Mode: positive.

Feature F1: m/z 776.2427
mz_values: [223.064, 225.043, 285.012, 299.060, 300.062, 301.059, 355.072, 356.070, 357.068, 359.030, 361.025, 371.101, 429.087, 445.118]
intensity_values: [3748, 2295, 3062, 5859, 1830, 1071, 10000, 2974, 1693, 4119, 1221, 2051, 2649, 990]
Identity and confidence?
Likely siloxane background ion. Estimated probability 0.95. Eluted at 15.4 min.

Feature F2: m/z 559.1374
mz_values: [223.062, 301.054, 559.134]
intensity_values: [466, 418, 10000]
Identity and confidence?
Likely siloxane background ion. Estimated probability 0.95. Eluted at 11.7 min.

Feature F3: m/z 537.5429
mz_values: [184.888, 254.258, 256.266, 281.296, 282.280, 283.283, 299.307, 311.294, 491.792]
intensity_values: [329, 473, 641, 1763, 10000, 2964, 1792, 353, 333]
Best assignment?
[M+H]+ of C34H68N2O2; a weak lead is N-[2-(hexadecanoylamino)ethyl]hexadecanamide, CCCCCCCCCCCCCCCC(=O)NCCNC(=O)CCCCCCCCCCCCCCC or something close to it. Likely class: Fatty Acyls. Estimated probability 0.50. Eluted at 15.1 min.
Annotated peaks: 299.307 = C18H39N2O+; 282.280 = C18H36NO+; 281.296 = C18H37N2+; 256.266 = C16H34NO+
Structure candidates for C34H68N2O2 [M+H]+, most likely first: N-[2-(hexadecanoylamino)ethyl]hexadecanamide, CCCCCCCCCCCCCCCC(=O)NCCNC(=O)CCCCCCCCCCCCCCC 39%; other 61%

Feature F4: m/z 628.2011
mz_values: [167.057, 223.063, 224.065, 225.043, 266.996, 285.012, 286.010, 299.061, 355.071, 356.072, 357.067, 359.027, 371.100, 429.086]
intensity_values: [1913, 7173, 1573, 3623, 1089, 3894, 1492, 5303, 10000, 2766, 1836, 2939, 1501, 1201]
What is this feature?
Likely siloxane background ion. Estimated probability 0.95. Eluted at 13.2 min.

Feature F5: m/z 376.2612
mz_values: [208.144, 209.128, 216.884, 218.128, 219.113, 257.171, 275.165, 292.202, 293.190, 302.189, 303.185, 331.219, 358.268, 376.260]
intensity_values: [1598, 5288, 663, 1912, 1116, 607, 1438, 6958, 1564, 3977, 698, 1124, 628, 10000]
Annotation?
Tentatively CC(C)(C)C(=O)Nc1cc(NC(=O)C(C)(C)C)cc(NC(=O)C(C)(C)C)c1 (C21H33N3O3, [M+H]+). Estimated probability 0.63. Eluted at 5.3 min.
Annotated peaks: 376.260 = precursor; 302.189 = C17H24N3O2+ (C4H10O lost); 292.202 = C16H26N3O2+ (C5H8O lost); 275.165 = C17H23O3+; 219.113 = C12H15N2O2+; 218.128 = C12H16N3O+; 209.128 = C11H17N2O2+; 208.144 = C11H18N3O+
Structure candidates for C21H33N3O3 [M+H]+, most likely first: CC(C)(C)C(=O)Nc1cc(NC(=O)C(C)(C)C)cc(NC(=O)C(C)(C)C)c1 63%; N-[3,5-bis(2-methylbutanoylamino)phenyl]-2-methylbutanamide, CCC(C)C(=O)Nc1cc(NC(=O)C(C)CC)cc(NC(=O)C(C)CC)c1 4%; other 33%

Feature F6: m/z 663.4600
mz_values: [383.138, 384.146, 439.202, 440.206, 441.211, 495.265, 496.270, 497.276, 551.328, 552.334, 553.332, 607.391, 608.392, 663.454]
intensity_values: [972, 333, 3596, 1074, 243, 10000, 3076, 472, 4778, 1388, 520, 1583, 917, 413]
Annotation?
[M+H]+ of C42H63O4P, probably Tris(2,4-di-tert-butylphenyl)phosphate, CC(C)(C)c1ccc(OP(=O)(Oc2ccc(C(C)(C)C)cc2C(C)(C)C)Oc2ccc(C(C)(C)C)cc2C(C)(C)C)c(C(C)(C)C)c1. Likely class: Organic phosphoric acids and derivatives. Estimated probability 0.84. Eluted at 15.5 min.
Annotated peaks: 663.454 = precursor; 607.391 = C38H56O4P+ (C4H8 lost); 551.328 = C34H48O4P+; 495.265 = C30H40O4P+; 439.202 = C26H32O4P+; 383.138 = C22H24O4P+
Structure candidates for C42H63O4P [M+H]+, most likely first: Tris(2,4-di-tert-butylphenyl)phosphate, CC(C)(C)c1ccc(OP(=O)(Oc2ccc(C(C)(C)C)cc2C(C)(C)C)Oc2ccc(C(C)(C)C)cc2C(C)(C)C)c(C(C)(C)C)c1 84%; other 16%

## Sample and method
Mass spectrometer: maXis
Run type: blank
Title: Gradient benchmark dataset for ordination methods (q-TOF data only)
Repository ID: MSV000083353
